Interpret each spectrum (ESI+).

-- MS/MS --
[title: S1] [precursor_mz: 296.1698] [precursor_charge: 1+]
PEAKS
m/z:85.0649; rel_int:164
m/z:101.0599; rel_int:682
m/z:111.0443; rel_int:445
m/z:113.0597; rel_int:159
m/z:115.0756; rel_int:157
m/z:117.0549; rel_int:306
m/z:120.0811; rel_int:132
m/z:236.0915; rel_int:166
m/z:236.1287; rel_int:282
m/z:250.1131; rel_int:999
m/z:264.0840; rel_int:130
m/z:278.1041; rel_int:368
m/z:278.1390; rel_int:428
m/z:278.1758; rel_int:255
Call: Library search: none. Formula: undetermined. Fragments with one fitting formula: 120.0811 C8H10N+, 117.0549 C5H9O3+, 115.0756 C6H11O2+, 113.0597 C6H9O2+, 111.0443 C6H7O2+, 101.0599 C5H9O2+, 85.0649 C5H9O+. RT 4.0 min.

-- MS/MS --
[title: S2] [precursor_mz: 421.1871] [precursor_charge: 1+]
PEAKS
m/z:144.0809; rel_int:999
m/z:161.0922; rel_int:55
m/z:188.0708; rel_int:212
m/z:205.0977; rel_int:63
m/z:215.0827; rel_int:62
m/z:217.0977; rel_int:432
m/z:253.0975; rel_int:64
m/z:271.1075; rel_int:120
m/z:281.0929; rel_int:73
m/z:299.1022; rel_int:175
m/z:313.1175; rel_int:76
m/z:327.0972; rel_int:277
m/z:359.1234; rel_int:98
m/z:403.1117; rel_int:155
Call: Main product ions: 217.0977 C12H13N2O2+, 144.0809 C10H10N+. Likely formula C23H24N4O4 ([M+H]+, ion C23H25N4O4+). RT 4.1 min.
Chance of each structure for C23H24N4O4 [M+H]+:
- O=C(O)C(Cc1c[nH]c2ccccc12)NCNC(Cc1c[nH]c2ccccc12)C(=O)O (in silico): 0.12
- other: 0.88

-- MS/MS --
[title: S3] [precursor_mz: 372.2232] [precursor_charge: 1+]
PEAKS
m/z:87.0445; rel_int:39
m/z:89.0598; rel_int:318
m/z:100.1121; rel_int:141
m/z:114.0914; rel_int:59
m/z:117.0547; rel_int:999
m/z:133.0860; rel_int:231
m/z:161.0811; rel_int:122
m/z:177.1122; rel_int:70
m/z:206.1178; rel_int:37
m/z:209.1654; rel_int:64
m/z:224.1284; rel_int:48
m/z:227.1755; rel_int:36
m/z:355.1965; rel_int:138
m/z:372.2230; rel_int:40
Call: Main product ions: 355.1965 C15H31O9+, 177.1122 C8H17O4+, 161.0811 C7H13O4+, 133.0860 C6H13O3+, 117.0547 C5H9O3+, 89.0598 C4H9O2+. [M+NH4]+ of C15H30O9, probably COC(=O)COCCOCCOCCOCCOCCOCCO. RT 4.1 min.
Chance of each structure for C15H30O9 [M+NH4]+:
- COC(=O)COCCOCCOCCOCCOCCOCCO: 0.72
- O=C(O)CCOCCOCCOCCOCCOCCOCCO: 0.05
- other: 0.23

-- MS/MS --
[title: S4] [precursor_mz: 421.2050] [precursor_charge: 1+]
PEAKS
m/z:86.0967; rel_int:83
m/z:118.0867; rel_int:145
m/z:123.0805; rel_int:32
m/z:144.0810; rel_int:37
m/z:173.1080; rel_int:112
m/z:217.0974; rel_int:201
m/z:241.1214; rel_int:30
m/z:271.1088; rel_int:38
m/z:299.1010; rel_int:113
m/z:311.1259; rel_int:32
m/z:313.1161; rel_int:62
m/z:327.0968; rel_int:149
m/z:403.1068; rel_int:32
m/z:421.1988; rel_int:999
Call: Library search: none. Formula: undetermined. Fragments with one fitting formula: 173.1080 C11H13N2+, 144.0810 C10H10N+, 123.0805 C8H11O+, 118.0867 C5H12NO2+, 86.0967 C5H12N+. Commonly read as 86.0967 (leucine or isoleucine immonium), though other structures fit. RT 4.4 min.

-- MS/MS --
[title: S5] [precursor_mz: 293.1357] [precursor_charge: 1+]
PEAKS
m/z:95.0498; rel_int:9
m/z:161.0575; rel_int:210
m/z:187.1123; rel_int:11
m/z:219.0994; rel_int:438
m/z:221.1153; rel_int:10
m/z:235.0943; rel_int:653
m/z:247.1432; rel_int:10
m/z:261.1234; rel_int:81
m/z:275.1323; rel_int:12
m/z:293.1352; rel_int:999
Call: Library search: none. Formula: undetermined. RT 4.1 min.

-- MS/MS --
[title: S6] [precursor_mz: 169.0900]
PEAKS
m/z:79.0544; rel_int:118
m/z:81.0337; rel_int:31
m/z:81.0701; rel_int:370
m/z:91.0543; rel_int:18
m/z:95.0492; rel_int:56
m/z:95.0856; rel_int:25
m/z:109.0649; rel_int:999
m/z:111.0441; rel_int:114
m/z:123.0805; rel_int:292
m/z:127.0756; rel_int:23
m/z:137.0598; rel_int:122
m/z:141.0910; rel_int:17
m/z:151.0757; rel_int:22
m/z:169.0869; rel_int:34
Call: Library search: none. Formula: undetermined. RT 4.1 min.

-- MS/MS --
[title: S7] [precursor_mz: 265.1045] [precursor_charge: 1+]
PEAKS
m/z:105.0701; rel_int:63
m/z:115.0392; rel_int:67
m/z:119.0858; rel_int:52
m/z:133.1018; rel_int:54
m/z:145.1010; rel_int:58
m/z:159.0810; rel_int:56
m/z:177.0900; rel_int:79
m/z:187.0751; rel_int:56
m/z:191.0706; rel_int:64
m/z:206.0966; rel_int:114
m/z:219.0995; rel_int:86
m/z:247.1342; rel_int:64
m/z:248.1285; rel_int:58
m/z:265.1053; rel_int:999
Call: The ion is C12H18NaO5+. Another ion of the same compound would help confirm this. RT 4.0 min.

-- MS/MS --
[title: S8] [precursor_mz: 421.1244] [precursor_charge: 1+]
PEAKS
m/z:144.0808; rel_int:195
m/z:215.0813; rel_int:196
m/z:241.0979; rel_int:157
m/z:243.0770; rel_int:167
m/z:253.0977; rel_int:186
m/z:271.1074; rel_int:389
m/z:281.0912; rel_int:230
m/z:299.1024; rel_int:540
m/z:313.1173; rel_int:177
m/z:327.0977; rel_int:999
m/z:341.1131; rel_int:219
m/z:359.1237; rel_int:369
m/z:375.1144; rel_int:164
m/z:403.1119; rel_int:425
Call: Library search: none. Formula: undetermined. Fragments with one fitting formula: 144.0808 C10H10N+. RT 4.2 min.

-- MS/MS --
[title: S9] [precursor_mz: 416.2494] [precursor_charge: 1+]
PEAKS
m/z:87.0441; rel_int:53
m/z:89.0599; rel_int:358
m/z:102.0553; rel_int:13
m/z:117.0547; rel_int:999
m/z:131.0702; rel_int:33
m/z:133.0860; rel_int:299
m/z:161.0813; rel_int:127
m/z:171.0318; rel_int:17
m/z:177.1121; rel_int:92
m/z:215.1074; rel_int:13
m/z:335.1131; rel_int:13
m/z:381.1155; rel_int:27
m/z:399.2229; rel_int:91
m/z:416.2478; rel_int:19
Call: Assigned ions: 133.0860 C6H13O3+, 117.0547 C5H9O3+, 89.0599 C4H9O2+. Tentatively COC(=O)COCCOCCOCCOCCOCCOCCOCCO or a related isomer (C17H34O10, [M+NH4]+). Class: Carboxylic acids and derivatives. RT 4.4 min.
Chance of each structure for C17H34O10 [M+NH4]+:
- COC(=O)COCCOCCOCCOCCOCCOCCOCCO: 0.38
- other: 0.62

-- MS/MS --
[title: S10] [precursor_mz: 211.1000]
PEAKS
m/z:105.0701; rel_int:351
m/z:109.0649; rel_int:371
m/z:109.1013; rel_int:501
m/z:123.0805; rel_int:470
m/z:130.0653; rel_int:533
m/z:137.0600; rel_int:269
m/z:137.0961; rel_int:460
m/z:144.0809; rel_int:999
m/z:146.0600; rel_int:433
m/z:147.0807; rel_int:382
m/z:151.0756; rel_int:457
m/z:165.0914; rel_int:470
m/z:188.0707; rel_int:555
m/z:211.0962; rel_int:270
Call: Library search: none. Formula: undetermined. Fragments with one fitting formula: 144.0809 C10H10N+, 130.0653 C9H8N+, 109.1013 C8H13+, 105.0701 C8H9+. Commonly read as 130.0653 (indole methylene), though other structures fit. RT 4.1 min.

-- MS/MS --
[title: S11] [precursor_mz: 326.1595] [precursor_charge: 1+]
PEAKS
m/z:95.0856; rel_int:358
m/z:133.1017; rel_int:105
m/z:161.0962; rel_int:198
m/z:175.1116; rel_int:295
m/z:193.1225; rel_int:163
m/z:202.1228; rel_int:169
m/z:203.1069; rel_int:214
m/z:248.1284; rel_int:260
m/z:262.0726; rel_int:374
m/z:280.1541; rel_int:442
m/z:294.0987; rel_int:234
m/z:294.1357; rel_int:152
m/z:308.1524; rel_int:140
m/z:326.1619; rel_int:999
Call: Peaks explained: 280.1541 C15H22NO4+, 248.1284 C14H18NO3+, 175.1116 C12H15O+, 95.0856 C7H11+. Likely formula C16H23NO6 ([M+H]+, ion C16H24NO6+). RT 4.4 min.

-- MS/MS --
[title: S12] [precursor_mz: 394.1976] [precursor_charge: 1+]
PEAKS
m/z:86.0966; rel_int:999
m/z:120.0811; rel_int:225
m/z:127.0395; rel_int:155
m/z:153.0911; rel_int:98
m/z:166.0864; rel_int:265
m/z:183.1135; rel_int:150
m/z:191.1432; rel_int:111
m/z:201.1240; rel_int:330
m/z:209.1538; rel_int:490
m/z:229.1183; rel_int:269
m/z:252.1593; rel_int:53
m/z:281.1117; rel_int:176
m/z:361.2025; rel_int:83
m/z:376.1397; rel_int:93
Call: Main product ions: 229.1183 C10H17N2O4+, 209.1538 C13H21O2+, 201.1240 C9H17N2O3+, 86.0966 C5H12N+. Likely formula C19H27N3O6 ([M+H]+, ion C19H28N3O6+). RT 4.4 min.
Chance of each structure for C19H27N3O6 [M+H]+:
- Ile-Asp-Phe, CCC(C)C(N)C(=O)NC(CC(=O)O)C(=O)NC(Cc1ccccc1)C(=O)O: 0.30
- Leu-Asp-Phe, CC(C)CC(N)C(=O)NC(CC(=O)O)C(=O)NC(Cc1ccccc1)C(=O)O: 0.12
- other: 0.58

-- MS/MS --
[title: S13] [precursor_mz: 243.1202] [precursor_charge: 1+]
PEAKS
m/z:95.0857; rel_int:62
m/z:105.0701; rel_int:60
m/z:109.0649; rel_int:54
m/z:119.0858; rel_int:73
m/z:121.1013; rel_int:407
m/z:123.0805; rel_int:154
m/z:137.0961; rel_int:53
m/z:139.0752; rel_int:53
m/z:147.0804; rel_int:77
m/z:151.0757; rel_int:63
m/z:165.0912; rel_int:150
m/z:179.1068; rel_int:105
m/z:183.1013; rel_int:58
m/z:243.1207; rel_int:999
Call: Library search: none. Ranked ion formulas (unconfirmed): C10H20NaO5+ (score 0.37, explains 86%). Fragments with one fitting formula: 119.0858 C9H11+, 105.0701 C8H9+. RT 4.3 min.

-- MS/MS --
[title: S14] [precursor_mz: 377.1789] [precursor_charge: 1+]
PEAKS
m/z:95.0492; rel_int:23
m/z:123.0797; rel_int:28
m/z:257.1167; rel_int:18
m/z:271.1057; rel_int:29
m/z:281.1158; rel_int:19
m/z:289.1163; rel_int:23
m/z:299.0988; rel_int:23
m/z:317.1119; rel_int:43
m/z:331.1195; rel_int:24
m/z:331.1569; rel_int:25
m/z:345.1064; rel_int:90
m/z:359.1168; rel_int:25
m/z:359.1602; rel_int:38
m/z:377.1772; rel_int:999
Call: Best ion formula, uncertain: C15H30NaO9+. Another ion of the same compound would help confirm this. RT 4.1 min.

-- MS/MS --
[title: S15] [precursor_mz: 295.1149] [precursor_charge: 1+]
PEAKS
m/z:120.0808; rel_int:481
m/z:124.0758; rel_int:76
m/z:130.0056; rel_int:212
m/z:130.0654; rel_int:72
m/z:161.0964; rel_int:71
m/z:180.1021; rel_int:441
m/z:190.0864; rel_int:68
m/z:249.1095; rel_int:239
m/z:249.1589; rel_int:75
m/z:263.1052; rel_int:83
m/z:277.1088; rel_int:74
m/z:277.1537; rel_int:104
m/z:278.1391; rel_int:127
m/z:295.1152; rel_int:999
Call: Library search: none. Ranked ion formulas (unconfirmed): C11H23N2O3S2+ (score 0.22, explains 55%). Precursor loses CH2O2 to 249.1095. Fragments with one fitting formula: 130.0654 C9H8N+, 124.0758 C7H10NO+, 120.0808 C8H10N+. Commonly read as 120.0808 (phenylalanine immonium), though other structures fit. RT 4.1 min.

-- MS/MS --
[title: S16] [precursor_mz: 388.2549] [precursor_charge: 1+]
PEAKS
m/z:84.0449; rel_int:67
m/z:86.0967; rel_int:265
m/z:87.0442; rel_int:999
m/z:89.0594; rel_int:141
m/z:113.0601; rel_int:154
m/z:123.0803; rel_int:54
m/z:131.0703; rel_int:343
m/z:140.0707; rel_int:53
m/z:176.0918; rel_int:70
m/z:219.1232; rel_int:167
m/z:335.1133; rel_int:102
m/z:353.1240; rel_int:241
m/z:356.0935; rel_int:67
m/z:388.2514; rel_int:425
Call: Assigned ions: 176.0918 C7H14NO4+, 131.0703 C6H11O3+, 123.0803 C8H11O+, 113.0601 C6H9O2+, 89.0594 C4H9O2+, 87.0442 C4H7O2+. Best ion formula, uncertain: C16H38NO9+. RT 4.3 min.

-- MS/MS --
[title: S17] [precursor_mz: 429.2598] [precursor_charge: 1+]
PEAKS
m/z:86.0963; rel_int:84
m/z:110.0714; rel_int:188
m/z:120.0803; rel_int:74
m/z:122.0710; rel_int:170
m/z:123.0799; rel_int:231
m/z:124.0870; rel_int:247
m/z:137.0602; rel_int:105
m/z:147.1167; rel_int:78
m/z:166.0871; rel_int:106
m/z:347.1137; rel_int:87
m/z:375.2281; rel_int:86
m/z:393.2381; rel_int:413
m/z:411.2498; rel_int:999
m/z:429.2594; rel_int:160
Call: Likely formula C21H36N2O7 ([M+H]+, ion C21H37N2O7+). This scan alone may not settle the call. RT 4.1 min.

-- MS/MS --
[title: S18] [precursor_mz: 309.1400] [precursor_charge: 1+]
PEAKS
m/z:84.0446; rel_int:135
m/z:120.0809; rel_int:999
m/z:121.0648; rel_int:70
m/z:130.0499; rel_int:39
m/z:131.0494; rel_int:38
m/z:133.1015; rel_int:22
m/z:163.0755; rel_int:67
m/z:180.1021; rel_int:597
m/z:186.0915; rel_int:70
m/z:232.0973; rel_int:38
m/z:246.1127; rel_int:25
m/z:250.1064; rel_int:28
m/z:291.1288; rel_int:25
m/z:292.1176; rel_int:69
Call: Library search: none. Formula: undetermined. Fragments with one fitting formula: 120.0809 C8H10N+, 84.0446 C4H6NO+. Commonly read as 120.0809 (phenylalanine immonium), though other structures fit. RT 4.1 min.

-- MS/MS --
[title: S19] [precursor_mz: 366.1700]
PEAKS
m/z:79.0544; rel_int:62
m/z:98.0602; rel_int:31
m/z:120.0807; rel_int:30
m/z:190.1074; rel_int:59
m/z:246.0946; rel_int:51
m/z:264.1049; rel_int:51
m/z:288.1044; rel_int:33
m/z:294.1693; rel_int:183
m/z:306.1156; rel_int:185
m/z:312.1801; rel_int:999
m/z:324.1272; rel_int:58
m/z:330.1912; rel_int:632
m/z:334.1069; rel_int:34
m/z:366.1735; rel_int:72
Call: The ion is C22H24NO4+. Another ion of the same compound would help confirm this. Some main peaks are unassigned, so the spectrum may be mixed. RT 4.3 min.

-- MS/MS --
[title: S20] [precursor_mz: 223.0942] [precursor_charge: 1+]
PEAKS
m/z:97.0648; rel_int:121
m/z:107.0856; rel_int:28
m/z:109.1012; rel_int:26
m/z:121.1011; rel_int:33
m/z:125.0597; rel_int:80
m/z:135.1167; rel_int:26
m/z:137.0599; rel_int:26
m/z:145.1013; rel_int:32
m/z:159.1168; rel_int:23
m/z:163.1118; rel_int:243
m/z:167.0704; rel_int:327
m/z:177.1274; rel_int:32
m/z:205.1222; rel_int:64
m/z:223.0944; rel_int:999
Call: Assigned ions: 167.0704 C9H11O3+, 125.0597 C7H9O2+, 121.1011 C9H13+, 97.0648 C6H9O+. Likely formula C10H16O4 ([M+Na]+, ion C10H16NaO4+). RT 4.3 min.

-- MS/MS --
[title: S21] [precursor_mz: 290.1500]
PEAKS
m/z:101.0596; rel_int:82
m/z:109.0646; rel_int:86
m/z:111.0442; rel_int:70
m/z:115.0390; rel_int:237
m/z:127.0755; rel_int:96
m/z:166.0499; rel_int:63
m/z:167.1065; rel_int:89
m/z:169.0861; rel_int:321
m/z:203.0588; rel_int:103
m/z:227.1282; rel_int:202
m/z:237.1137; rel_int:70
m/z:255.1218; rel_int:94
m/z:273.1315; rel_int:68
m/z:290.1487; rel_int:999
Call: Best ion formula, uncertain: C15H20N3O3+. The call may need more than this one scan. RT 4.2 min.
Chance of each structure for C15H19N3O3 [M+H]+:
- CC(C)(NC(=O)C(N)Cc1c[nH]c2ccccc12)C(=O)O: 0.09
- COC(=O)C(C)NC(=O)C(N)Cc1c[nH]c2ccccc12: 0.03
- other: 0.88

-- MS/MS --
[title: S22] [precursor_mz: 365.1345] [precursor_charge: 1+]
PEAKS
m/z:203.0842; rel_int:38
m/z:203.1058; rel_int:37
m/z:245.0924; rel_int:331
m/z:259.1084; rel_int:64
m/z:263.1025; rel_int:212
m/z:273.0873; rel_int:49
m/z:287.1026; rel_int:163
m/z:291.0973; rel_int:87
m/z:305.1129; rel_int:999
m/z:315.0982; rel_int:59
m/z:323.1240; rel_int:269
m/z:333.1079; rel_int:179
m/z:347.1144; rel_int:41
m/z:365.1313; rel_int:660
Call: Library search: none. Ranked ion formulas (unconfirmed): C17H21N2O7+ (score 0.71, explains 87%). The first would be C17H20N2O7 as [M+H]+. Precursor loses CH4O to 333.1079, C2H2O to 323.1240, C2H4O2 to 305.1129. RT 4.4 min.

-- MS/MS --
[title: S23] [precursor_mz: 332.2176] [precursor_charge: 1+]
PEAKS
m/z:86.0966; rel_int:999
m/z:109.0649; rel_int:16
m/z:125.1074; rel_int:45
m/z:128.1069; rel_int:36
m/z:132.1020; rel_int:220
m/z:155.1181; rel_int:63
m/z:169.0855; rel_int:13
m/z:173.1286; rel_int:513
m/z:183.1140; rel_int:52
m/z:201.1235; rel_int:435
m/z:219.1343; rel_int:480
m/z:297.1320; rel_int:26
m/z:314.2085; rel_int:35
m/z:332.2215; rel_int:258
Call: Fragments: 219.1343 C9H19N2O4+, 201.1235 C9H17N2O3+, 173.1286 C8H17N2O2+, 155.1181 C8H15N2O+, 132.1020 C6H14NO2+, 86.0966 C5H12N+. Tentatively Leu-Ser-Ile, CCC(C)C(NC(=O)C(CO)NC(=O)C(N)CC(C)C)C(=O)O or a related isomer (C15H29N3O5, [M+H]+). RT 4.2 min.
Chance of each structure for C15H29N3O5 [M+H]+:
- Ile-Ser-Ile, CCC(C)C(N)C(=O)NC(CO)C(=O)NC(C(=O)O)C(C)CC: 0.11
- Leu-Ser-Leu, CC(C)CC(N)C(=O)NC(CO)C(=O)NC(CC(C)C)C(=O)O: 0.06
- Ile-Ser-Leu, CCC(C)C(N)C(=O)NC(CO)C(=O)NC(CC(C)C)C(=O)O: 0.04
- Leu-Ser-Ile, CCC(C)C(NC(=O)C(CO)NC(=O)C(N)CC(C)C)C(=O)O: 0.04
- other: 0.75

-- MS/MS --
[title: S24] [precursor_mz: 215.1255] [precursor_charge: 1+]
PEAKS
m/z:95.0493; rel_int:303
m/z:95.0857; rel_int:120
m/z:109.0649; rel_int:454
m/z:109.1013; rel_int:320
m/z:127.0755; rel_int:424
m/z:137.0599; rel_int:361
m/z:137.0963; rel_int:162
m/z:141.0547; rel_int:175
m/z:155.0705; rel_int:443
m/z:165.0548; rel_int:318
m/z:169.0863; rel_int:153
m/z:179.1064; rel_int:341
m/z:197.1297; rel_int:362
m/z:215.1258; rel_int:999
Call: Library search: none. Formula: undetermined. Fragments with one fitting formula: 169.0863 C9H13O3+, 155.0705 C8H11O3+, 141.0547 C7H9O3+. RT 4.3 min.

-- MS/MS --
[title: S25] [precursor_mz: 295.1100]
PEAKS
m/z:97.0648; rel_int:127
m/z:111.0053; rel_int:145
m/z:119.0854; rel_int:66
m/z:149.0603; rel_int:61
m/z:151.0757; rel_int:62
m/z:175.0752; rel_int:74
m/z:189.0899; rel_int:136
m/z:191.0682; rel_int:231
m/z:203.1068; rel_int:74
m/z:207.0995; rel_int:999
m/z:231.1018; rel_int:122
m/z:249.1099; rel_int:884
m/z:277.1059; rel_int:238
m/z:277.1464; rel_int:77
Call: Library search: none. Formula: undetermined. Fragments with one fitting formula: 151.0757 C9H11O2+, 119.0854 C9H11+, 97.0648 C6H9O+. RT 4.2 min.

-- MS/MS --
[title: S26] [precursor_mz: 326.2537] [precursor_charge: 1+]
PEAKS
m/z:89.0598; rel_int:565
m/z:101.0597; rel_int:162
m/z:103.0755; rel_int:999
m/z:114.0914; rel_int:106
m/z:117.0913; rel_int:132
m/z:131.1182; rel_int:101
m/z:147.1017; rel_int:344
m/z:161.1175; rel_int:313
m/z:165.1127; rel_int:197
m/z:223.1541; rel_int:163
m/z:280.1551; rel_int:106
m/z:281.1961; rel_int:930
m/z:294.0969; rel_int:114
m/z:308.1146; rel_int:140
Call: Peaks explained: 281.1961 C13H29O6+, 147.1017 C7H15O3+, 103.0755 C5H11O2+, 89.0598 C4H9O2+. Best ion formula, uncertain: C15H36NO6+. RT 4.2 min.

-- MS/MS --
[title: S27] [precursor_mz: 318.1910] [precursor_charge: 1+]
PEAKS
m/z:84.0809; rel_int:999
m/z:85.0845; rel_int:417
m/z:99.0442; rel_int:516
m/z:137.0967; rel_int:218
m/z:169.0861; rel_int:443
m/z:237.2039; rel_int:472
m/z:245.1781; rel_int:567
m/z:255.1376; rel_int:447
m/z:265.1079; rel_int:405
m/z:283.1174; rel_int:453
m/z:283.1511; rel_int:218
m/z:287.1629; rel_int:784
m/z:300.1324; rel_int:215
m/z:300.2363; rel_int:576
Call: The ion is C15H28NO6+. This scan alone may not settle the call. RT 4.2 min.

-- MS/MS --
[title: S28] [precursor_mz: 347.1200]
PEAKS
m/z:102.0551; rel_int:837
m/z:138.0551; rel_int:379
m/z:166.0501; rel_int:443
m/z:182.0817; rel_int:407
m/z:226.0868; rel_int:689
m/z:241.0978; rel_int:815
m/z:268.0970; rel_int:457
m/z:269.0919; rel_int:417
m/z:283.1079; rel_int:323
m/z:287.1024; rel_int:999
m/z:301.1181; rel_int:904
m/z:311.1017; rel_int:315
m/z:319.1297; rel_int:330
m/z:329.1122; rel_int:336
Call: Probably not a sample metabolite as such: calcium adduct ion, CaC17H24N2OCl+. RT 4.1 min.

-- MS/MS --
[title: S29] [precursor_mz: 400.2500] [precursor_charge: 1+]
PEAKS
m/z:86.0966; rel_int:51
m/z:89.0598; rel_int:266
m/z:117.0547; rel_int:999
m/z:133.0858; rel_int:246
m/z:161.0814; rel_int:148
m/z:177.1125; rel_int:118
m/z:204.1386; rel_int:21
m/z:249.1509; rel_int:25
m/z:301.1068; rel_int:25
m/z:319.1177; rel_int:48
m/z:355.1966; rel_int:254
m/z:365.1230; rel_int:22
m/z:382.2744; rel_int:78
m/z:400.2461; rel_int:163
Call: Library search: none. Formula: undetermined. Fragments with one fitting formula: 161.0814 C7H13O4+, 133.0858 C6H13O3+, 117.0547 C5H9O3+, 89.0598 C4H9O2+, 86.0966 C5H12N+. Commonly read as 133.0858 (polyethylene glycol unit), 89.0598 (polyethylene glycol unit), though other structures fit. RT 4.1 min.

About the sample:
Species: Pseudo-nitzschia hasleana
Instrument: Q-Exactive
Extract: unfiltered
Material: culture dissolved organic matter
Dataset: Pseudonitzschia Metabolomes
MassIVE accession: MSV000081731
